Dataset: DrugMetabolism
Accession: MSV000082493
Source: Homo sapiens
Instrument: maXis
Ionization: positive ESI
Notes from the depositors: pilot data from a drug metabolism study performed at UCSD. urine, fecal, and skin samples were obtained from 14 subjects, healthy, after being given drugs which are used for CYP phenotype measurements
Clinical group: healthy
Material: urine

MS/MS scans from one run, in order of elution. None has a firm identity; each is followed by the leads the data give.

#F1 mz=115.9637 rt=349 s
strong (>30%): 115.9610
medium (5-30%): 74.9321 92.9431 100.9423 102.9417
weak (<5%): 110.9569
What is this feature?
Reads as inorganic or metal-containing ion. A better scan would help confirm this. Confidence 0.72.

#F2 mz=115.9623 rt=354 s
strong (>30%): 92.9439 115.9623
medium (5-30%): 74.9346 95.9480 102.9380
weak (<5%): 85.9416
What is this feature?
Reads as inorganic or metal-containing ion. A better scan would help confirm this. Confidence 0.78.

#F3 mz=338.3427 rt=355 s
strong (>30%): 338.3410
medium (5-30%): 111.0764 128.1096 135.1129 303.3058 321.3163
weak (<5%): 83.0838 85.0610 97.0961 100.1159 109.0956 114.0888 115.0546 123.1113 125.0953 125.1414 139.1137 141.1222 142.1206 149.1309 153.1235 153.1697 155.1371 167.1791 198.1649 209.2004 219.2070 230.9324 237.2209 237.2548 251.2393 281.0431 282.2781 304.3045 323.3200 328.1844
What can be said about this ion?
Likely the lipid FA 22:1 amide (C22H43NO, [M+H]+).

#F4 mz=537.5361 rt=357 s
strong (>30%): 281.2968 [C18H37N2+] 282.2795 [C18H36NO+] 299.3064 [C18H39N2O+] 537.5364 [C34H69N2O2+ (precursor)]
medium (5-30%): 283.2517 283.2823 300.3100 471.7884 489.8043
weak (<5%): 117.9587 123.0418 155.1779 192.9877 243.0280 253.2929 281.2648 284.2731 299.0794 301.3163 310.3154 312.7974 348.7907 356.8947 363.7734 369.1652 371.1619 381.8022 382.8050 444.8181 447.7509 490.7988 495.7583 507.8098 517.0086 528.5090 535.3136
What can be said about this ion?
[M+H]+ of C34H68N2O2; a weak lead is N-[2-(hexadecanoylamino)ethyl]hexadecanamide, CCCCCCCCCCCCCCCC(=O)NCCNC(=O)CCCCCCCCCCCCCCC or something close to it. Likely class: Fatty Acyls. A better scan would help confirm this. Confidence 0.63.
Chance of each structure for C34H68N2O2 [M+H]+: N-[2-(hexadecanoylamino)ethyl]hexadecanamide, CCCCCCCCCCCCCCCC(=O)NCCNC(=O)CCCCCCCCCCCCCCC: 63%; not listed: 37%

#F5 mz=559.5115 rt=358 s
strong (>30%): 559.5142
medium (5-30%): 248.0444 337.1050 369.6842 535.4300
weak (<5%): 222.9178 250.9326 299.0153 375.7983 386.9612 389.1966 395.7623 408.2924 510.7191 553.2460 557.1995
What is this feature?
Ion formula C34H68N2NaO2+; adduct and structure open. Another ion of the same compound would help confirm this.

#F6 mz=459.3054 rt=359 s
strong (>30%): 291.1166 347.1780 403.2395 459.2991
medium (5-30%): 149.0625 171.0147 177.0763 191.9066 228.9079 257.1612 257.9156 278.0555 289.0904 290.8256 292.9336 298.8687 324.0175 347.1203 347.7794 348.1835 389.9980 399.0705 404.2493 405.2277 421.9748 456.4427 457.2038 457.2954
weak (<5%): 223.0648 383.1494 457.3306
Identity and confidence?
Ion formula probably C30H39N2O2+. A better scan would help confirm this.

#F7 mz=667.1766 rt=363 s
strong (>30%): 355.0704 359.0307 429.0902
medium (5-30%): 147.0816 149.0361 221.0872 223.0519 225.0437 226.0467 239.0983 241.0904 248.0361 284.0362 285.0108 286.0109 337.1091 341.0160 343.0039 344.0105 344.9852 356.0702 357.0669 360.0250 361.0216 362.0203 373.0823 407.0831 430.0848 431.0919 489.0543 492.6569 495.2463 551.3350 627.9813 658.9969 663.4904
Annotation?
Reads as siloxane background ion. A better scan would help confirm this. Confidence 0.93.

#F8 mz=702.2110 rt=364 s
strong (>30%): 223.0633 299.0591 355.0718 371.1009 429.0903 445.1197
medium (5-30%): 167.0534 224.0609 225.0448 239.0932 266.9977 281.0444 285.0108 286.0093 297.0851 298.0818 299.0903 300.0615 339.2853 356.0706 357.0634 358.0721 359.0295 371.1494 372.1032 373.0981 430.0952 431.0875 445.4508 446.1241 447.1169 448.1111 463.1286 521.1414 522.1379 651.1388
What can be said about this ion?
Reads as siloxane background ion. Confidence 0.95.

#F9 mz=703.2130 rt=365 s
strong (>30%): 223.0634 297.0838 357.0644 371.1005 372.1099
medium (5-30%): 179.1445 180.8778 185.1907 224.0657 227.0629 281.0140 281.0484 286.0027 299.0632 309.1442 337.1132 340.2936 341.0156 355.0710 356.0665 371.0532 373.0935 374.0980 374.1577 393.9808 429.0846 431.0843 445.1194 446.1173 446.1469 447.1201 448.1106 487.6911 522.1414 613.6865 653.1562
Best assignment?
Reads as siloxane background ion. A better scan would help confirm this. Confidence 0.93.

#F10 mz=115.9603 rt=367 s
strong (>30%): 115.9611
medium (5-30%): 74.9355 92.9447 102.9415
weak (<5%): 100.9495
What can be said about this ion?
Reads as inorganic or metal-containing ion. Confidence 0.80.

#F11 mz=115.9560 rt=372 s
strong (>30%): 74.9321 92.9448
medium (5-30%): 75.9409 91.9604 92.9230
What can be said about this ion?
Reads as inorganic or metal-containing ion. Confidence 0.80.

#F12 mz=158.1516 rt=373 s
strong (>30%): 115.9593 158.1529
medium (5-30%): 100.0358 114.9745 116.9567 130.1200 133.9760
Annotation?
Reads as inorganic or metal-containing ion. A better scan would help confirm this. Confidence 0.78.

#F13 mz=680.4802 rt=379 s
strong (>30%): 365.1349 495.2668 [C30H40O4P+] 551.3303 [C34H48O4P+] 663.4508 [C42H64O4P+ (loss of NH3)] 664.4528 [C41H63NO4P+ (loss of CH4)] 665.4629
medium (5-30%): 173.0765 194.9772 250.0879 290.8275 295.0872 337.0983 345.1853 348.7772 368.1642 381.8096 383.3312 [C27H43O+] 385.4056 394.8930 404.1950 [C22H31NO4P+] 425.3380 439.2066 440.2147 496.2771 538.2985 560.4893 589.6440 591.8552 607.3878 [C38H56O4P+ (loss of C4H11N)] 608.3875 [C37H55NO4P+ (loss of C5H12)] 609.4009 [C38H58O4P+ (loss of C4H9N)] 628.8883 639.3478 655.0394 664.5010 666.4537
Identity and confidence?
Ion formula probably C42H67NO4P+. Likely class: Organic phosphoric acids and derivatives. A better scan would help confirm this. Confidence 0.84.

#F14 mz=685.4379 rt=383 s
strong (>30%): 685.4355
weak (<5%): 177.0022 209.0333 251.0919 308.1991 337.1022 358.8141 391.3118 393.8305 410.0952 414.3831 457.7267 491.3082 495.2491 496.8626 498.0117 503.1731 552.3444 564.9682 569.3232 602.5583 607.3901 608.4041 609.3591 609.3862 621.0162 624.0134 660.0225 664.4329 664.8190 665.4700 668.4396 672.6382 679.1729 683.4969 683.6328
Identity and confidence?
Ion formula C42H63NaO4P+; adduct and structure open. Another ion of the same compound would help confirm this.

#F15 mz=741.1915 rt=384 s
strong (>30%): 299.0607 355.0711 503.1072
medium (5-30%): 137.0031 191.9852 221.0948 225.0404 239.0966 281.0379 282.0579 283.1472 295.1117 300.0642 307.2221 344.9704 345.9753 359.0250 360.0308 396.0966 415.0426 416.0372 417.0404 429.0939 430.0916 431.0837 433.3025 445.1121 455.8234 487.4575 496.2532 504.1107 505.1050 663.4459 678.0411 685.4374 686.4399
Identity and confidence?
Reads as siloxane background ion. A better scan would help confirm this. Confidence 0.93.
